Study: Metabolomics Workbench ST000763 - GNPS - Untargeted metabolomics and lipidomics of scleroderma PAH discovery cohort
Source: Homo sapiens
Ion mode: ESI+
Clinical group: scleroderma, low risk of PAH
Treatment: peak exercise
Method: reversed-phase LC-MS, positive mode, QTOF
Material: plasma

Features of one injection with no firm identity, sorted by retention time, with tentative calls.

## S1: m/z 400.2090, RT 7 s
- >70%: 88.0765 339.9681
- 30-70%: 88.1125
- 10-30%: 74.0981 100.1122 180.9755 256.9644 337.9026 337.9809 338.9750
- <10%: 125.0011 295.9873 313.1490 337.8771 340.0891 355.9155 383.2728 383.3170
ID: Fragments with one fitting formula: 100.1122 C6H14N+, 88.1125 C5H14N+, 88.0765 C4H10NO+. No confident formula. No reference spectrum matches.

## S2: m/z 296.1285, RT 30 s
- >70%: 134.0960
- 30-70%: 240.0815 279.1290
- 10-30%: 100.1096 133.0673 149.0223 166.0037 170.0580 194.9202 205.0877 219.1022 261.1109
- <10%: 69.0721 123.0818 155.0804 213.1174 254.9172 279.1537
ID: Fragments with one fitting formula: 134.0960 C9H12N+. No confident formula. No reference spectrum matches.

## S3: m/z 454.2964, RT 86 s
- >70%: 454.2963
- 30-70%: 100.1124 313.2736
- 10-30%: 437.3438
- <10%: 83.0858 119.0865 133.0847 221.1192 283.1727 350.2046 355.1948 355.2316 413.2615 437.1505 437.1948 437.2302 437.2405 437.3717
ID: Fragments with one fitting formula: 100.1124 C6H14N+. Formula candidates: C25H44NO4S+, score 0.11. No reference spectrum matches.

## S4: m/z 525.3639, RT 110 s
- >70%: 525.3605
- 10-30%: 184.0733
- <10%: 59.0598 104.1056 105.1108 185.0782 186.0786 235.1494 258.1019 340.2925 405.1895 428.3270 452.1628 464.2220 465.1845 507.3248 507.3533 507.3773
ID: Losses from the precursor: H2O to 507.3533. Fragments with one fitting formula: 59.0598 C2H7N2+. No confident formula. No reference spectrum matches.

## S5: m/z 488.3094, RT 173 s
- >70%: 445.2715 [C21H43NaO6P+ loss of C2H5N] 488.3097 [C23H48NNaO6P+ (precursor)]
- 10-30%: 100.1124 [C6H14N+] 471.3365
- <10%: 59.0618 74.0980 88.1127 176.9900 359.2065 365.3044 365.8995 427.2512 427.2679
ID: Tentative composition C23H48NNaO6P+. Class: Glycerophospholipids. (p = 0.83)

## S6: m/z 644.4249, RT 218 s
- >70%: 644.4230 [C32H64NNaO8P+ (precursor)]
- 10-30%: 585.3549 [C29H55NaO8P+ loss of C3H9N]
- <10%: 133.0867 146.9814 [C2H5NaO4P+] 415.2589 417.1463 439.3759 439.3889 459.2734 461.3519 461.3718 559.3646 584.3802 642.3550 642.3854
ID: Ion C32H64NNaO8P+, likely [M+Na]+ of C32H64NO8P; structure open. Class: Glycerophospholipids. (p = 0.89)

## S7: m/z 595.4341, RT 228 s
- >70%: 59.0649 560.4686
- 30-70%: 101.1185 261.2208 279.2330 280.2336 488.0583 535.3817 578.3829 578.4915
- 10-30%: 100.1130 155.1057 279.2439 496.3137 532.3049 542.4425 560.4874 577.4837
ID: Fragments with one fitting formula: 100.1130 C6H14N+. No confident formula. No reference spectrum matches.

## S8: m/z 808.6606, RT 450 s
- >70%: 790.6540 [C48H88NO7+ loss of H2O]
- 30-70%: 628.6015 [C42H78NO2+ loss of C6H12O6]
- 10-30%: 184.0724 [C9H12O4+•] 262.2541 [C18H32N+] 610.5941 [C42H76NO+ loss of C6H14O7] 625.5143 749.5112
- <10%: 264.2683 [C18H34N+] 598.5929 603.5350 612.6088 625.5732 646.6124 [C42H80NO3+ loss of C6H10O5] 749.5668 795.6350
ID: Tentatively the lipid HexCer 42:3;O2 (C48H89NO8, [M+H]+). (p = 0.59)

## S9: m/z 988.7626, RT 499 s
- >70%: 988.7699 [C55H106NO13+ (precursor)]
- 30-70%: 282.2789 [C18H36NO+] 308.2952 [C20H38NO+]
- 10-30%: 583.5079 609.5235 646.6476 [C43H84NO2+] 970.7525 [C55H104NO12+ loss of H2O]
- <10%: 264.2680 280.2634 [C18H34NO+] 611.5370 628.6407 [C43H82NO+] 664.6607 [C43H86NO3+] 722.5089 [C37H72NO12+] 748.5254 907.5286 928.6317 928.6728 930.7277 [C52H100NO12+ loss of C3H6O]
ID: Probably Hex2Cer 43:1;O2, C55H105NO13, as [M+H]+. (p = 0.80)

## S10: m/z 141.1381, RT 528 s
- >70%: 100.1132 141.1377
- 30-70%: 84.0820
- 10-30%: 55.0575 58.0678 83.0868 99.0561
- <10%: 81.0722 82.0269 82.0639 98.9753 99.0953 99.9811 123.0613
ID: Tentative composition C8H17N2+. This spectrum alone may not be enough to confirm it.

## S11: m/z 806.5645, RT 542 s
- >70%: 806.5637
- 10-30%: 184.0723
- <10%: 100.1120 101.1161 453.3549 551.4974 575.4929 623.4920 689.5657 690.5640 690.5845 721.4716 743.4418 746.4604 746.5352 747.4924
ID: Losses from the precursor: C3H9N to 747.4924. Fragments with one fitting formula: 100.1120 C6H14N+. No confident formula. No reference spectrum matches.

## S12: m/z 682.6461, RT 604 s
- >70%: 409.3825 [C30H49+]
- 10-30%: 123.1176 [C9H15+] 161.1330 [C12H17+] 189.1671 191.1820 201.1635 [C15H21+] 203.1796 [C15H23+] 217.1940 [C16H25+] 229.1943 [C17H25+] 257.2232 259.2428 [C19H31+] 271.2453 285.2536 327.3065 [C24H39+] 353.3228 369.3530 [C27H45+] 426.4153 665.4650
ID: Tentatively the lipid CE 19:1 (C46H80O2, [M+NH4]+). (p = 0.58)

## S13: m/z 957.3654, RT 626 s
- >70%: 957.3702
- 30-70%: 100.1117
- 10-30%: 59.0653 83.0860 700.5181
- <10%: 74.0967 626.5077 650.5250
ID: Fragments with one fitting formula: 100.1117 C6H14N+, 83.0860 C6H11+, 74.0967 C4H12N+. No confident formula. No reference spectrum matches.

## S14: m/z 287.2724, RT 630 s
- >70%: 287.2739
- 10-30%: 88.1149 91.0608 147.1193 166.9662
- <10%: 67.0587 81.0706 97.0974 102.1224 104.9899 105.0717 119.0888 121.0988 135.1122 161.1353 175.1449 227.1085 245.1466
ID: Fragments with one fitting formula: 81.0706 C6H9+. No confident formula. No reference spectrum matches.

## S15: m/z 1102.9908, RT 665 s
- >70%: 1102.9974 [C69H132NO8+ (precursor)]
- 10-30%: 577.5173 829.7314 [C53H97O6+]
- <10%: 547.4724 549.4905 551.5025 573.4904 575.5024 603.5304 801.6897 801.7143 [C48H97O8+] 803.7098 [C51H95O6+] 805.7303 [C51H97O6+] 831.7266 831.7580 857.7726 1085.9232 1085.9673 [C69H129O8+ loss of NH3]
ID: Tentative composition C69H132NO8+. (p = 0.67)
